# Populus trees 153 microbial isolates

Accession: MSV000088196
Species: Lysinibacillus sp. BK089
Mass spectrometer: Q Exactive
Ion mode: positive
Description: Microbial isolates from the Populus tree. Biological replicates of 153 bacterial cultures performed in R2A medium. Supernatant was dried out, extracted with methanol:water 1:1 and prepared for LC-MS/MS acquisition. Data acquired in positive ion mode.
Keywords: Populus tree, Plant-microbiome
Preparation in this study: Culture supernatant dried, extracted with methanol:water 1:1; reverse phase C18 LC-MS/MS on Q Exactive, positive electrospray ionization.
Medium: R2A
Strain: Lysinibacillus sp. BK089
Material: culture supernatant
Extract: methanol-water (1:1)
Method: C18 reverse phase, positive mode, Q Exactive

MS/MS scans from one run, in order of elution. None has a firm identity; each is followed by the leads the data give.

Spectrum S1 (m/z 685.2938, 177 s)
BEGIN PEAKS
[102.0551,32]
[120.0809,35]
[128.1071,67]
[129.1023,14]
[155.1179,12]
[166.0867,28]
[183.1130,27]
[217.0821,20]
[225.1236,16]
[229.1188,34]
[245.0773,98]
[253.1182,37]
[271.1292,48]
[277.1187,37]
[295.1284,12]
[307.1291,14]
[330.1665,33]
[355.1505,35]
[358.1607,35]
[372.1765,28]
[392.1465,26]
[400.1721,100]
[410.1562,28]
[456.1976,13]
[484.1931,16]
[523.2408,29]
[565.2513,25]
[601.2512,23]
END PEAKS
Neutral losses: C6H10O5 to 523.2408. By mass alone: 166.0867 C9H12NO2+, 155.1179 C8H15N2O+, 128.1071 C7H14NO+, 102.0551 C4H8NO2+. Candidate ion formulas, none certain: C30H45N4O14+ (100% of fragment height).

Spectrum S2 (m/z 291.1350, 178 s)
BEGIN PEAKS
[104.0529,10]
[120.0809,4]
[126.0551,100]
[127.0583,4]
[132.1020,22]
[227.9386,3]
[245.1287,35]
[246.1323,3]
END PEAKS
C15H19N2O4+; most likely C15H18N2O4 as [M+H]+. No structure assigned. Confidence 0.78.
Peak assignments: m/z 126.0551 C6H8NO2+ (C9H11NO2 lost); m/z 132.1020 C6H14NO2+ (C9H5NO2 lost); m/z 245.1287 C14H17N2O2+ (CH2O2 lost)

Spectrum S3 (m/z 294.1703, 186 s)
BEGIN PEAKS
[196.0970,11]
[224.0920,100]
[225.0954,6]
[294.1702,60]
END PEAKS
Ion formula probably C16H24NO4+. Confidence 0.69.
Peak assignments: m/z 196.0970 C10H14NO3+ (C6H10O lost); m/z 224.0920 C11H14NO4+ (C5H10 lost); m/z 294.1702 C16H24NO4+ precursor

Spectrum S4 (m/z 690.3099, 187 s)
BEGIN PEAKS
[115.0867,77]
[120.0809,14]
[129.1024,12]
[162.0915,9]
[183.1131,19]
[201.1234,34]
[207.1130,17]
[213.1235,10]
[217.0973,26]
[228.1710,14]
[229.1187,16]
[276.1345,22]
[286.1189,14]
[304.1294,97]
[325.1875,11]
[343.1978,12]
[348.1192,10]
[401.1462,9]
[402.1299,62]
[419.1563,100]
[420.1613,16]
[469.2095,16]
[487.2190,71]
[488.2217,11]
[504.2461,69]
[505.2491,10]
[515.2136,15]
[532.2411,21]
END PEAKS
By mass alone: 115.0867 C5H11N2O+.

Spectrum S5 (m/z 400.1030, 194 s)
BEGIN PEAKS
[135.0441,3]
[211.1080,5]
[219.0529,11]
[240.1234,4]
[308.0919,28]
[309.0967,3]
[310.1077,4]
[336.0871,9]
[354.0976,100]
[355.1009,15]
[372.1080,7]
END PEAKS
Ion formula probably C20H18NO8+. Confidence 0.68.
Peak assignments: m/z 219.0529 C11H9NO4+•; m/z 308.0919 C18H14NO4+ (C2H4O4 lost); m/z 310.1077 C18H16NO4+ (C2H2O4 lost); m/z 336.0871 C19H14NO5+ (CH2O2 + H2O lost); m/z 354.0976 C19H16NO6+ (CH2O2 lost); m/z 372.1080 C19H18NO7+ (CO lost)

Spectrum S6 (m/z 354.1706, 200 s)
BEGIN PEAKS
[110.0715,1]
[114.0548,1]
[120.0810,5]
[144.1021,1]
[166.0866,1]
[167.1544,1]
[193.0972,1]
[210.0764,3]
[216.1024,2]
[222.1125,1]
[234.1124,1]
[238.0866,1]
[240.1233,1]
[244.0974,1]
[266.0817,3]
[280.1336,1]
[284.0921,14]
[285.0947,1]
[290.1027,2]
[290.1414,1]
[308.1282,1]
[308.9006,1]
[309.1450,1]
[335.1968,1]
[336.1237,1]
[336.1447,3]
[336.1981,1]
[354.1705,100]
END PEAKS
Ion formula probably C21H24NO4+. Confidence 0.82.
Peak assignments: m/z 114.0548 C5H8NO2+; m/z 144.1021 C7H14NO2+; m/z 166.0866 C9H12NO2+ (C12H12O2 lost); m/z 210.0764 C10H12NO4+ (C11H12 lost); m/z 216.1024 C13H14NO2+ (C8H10O2 lost); m/z 234.1124 C13H16NO3+ (C8H8O lost); m/z 238.0866 C15H12NO2+ (C6H12O2 lost); m/z 240.1233 C12H18NO4+ (C9H6 lost); m/z 244.0974 C14H14NO3+ (C7H10O lost); m/z 266.0817 C16H12NO3+ (C5H12O lost); m/z 280.1336 C18H18NO2+ (C3H6O2 lost); m/z 284.0921 C16H14NO4+ (C5H10 lost); m/z 308.1282 C19H18NO3+ (C2H6O lost); m/z 354.1705 C21H24NO4+ precursor

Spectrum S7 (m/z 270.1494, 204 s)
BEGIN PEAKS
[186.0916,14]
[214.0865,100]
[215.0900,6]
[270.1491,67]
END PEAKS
Ion formula probably C17H20NO2+. Confidence 0.64.
Peak assignments: m/z 186.0916 C12H12NO+ (C5H8O lost); m/z 214.0865 C13H12NO2+ (C4H8 lost); m/z 270.1491 C17H20NO2+ precursor

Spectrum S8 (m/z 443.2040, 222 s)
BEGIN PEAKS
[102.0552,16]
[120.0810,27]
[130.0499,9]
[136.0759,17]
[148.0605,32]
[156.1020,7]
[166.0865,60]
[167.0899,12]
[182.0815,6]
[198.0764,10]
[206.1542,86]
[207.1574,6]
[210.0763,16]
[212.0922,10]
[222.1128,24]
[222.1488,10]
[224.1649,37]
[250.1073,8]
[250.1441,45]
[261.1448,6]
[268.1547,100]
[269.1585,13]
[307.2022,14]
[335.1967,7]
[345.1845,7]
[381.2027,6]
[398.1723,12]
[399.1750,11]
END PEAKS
By mass alone: 156.1020 C8H14NO2+, 148.0605 C5H10NO4+, 136.0759 C8H10NO+, 130.0499 C5H8NO3+, 102.0552 C4H8NO2+.

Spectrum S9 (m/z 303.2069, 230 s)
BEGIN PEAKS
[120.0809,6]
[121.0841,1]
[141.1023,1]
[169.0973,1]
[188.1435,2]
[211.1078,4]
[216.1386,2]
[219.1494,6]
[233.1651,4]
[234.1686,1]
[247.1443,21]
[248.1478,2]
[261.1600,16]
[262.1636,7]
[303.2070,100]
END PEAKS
Ion formula probably C18H27N2O2+. Confidence 0.63.
Peak assignments: m/z 141.1023 C7H13N2O+ (C11H14O lost); m/z 169.0973 C8H13N2O2+ (C10H14 lost); m/z 188.1435 C13H18N+ (C5H9NO2 lost); m/z 216.1386 C14H18NO+ (C4H9NO lost); m/z 219.1494 C13H19N2O+ (C5H8O lost); m/z 233.1651 C14H21N2O+ (C4H6O lost); m/z 247.1443 C14H19N2O2+ (C4H8 lost); m/z 261.1600 C15H21N2O2+ (C3H6 lost); m/z 303.2070 C18H27N2O2+ precursor

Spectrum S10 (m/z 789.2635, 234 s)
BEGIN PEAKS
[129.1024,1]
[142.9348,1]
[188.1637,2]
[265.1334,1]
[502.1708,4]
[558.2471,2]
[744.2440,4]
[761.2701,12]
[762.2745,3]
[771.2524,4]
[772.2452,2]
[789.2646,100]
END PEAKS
Neutral losses: H2O to 771.2524, CO to 761.2701, CH3NO to 744.2440.

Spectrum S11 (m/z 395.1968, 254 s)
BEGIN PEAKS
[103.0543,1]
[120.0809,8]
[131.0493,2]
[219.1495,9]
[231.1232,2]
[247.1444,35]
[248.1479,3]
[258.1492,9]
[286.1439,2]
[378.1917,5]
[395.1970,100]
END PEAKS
[M+H]+ of C23H26N2O4; best candidate, uncertain: Brucine, COc1cc2c(cc1OC)C13CCN4CC5=CCOC6CC(=O)N2C1C6C5CC43. Confidence 0.54.
Peak assignments: m/z 103.0543 C8H7+; m/z 131.0493 C9H7O+; m/z 219.1495 C13H19N2O+ (C10H8O3 lost); m/z 247.1444 C14H19N2O2+ (C9H8O2 lost); m/z 258.1492 C16H20NO2+ (C7H7NO2 lost); m/z 286.1439 C17H20NO3+ (C6H7NO lost); m/z 395.1970 C23H27N2O4+ precursor
Structure candidates for C23H26N2O4 [M+H]+, most likely first: Brucine, COc1cc2c(cc1OC)C13CCN4CC5=CCOC6CC(=O)N2C1C6C5CC43, p=54%; not listed, p=46%

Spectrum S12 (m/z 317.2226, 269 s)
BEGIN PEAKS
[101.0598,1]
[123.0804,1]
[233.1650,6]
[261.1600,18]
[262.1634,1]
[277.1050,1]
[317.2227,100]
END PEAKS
Ion formula probably C19H29N2O2+. Confidence 0.81.
Peak assignments: m/z 101.0598 C5H9O2+; m/z 123.0804 C8H11O+ (C11H18N2O lost); m/z 233.1650 C14H21N2O+ (C5H8O lost); m/z 261.1600 C15H21N2O2+ (C4H8 lost); m/z 317.2227 C19H29N2O2+ precursor

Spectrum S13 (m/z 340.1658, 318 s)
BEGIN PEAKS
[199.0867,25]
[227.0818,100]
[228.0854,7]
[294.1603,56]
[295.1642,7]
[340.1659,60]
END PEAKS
[M+H]+ of C19H21N3O3; a weak lead is Cc1nc(C(=O)NC(CC(C)C)C(=O)O)cc2c1[nH]c1ccccc12 or something close to it. Confidence 0.50.
Peak assignments: m/z 199.0867 C12H11N2O+ (C7H11NO2 lost); m/z 227.0818 C13H11N2O2+ (C6H11NO lost); m/z 294.1603 C18H20N3O+ (CH2O2 lost); m/z 340.1659 C19H22N3O3+ precursor
Structure candidates for C19H21N3O3 [M+H]+, most likely first: CCC(C)C(NC(=O)c1cc2c([nH]c3ccccc32)c(C)n1)C(=O)O, p=30%; Cc1nc(C(=O)NC(CC(C)C)C(=O)O)cc2c1[nH]c1ccccc12, p=30%; not listed, p=40%

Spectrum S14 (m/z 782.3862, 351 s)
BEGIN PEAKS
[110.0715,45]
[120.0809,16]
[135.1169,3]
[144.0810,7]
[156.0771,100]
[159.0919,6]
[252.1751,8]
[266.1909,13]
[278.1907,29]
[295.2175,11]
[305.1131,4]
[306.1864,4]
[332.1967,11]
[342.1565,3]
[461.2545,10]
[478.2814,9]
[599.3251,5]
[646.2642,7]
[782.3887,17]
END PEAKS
By mass alone: 159.0919 C10H11N2+, 156.0771 C6H10N3O2+, 144.0810 C10H10N+, 110.0715 C5H8N3+.

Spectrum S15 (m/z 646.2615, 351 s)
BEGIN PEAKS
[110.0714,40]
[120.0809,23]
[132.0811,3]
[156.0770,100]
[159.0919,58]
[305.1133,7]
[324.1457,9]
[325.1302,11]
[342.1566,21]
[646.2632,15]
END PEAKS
By mass alone: 159.0919 C10H11N2+, 156.0770 C6H10N3O2+, 110.0714 C5H8N3+. Candidate ion formulas, none certain: C31H40N3O12+ (92% of fragment height).

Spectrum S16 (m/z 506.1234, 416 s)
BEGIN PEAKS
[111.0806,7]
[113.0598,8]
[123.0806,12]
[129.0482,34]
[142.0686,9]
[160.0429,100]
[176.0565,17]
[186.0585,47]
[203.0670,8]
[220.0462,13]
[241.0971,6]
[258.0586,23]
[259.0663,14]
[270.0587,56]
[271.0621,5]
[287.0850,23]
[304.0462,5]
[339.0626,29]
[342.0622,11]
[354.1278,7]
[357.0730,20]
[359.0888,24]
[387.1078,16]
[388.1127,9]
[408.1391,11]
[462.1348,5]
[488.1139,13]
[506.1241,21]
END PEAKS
Neutral losses: H2O to 488.1139. By mass alone: 123.0806 C8H11O+, 113.0598 C6H9O2+, 111.0806 C7H11O+. Candidate ion formulas, none certain: C22H24N3O9S+ (92% of fragment height).

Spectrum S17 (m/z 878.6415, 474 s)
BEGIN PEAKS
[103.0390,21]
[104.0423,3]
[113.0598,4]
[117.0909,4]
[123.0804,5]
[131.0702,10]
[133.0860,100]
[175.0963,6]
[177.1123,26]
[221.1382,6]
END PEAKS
Ion formula probably C43H92NO16+. Confidence 0.64.
Peak assignments: m/z 103.0390 C4H7O3+; m/z 123.0804 C8H11O+; m/z 131.0702 C6H11O3+; m/z 133.0860 C6H13O3+; m/z 175.0963 C8H15O4+; m/z 177.1123 C8H17O4+; m/z 221.1382 C10H21O5+
Structure candidates for C43H88O16 [M+NH4]+, most likely first: CCCCCCCCCCCCCOCCOCCOCCOCCOCCOCCOCCOCCOCCOCCOCCOCCOCCOCCOCCO, p=42%; not listed, p=58%
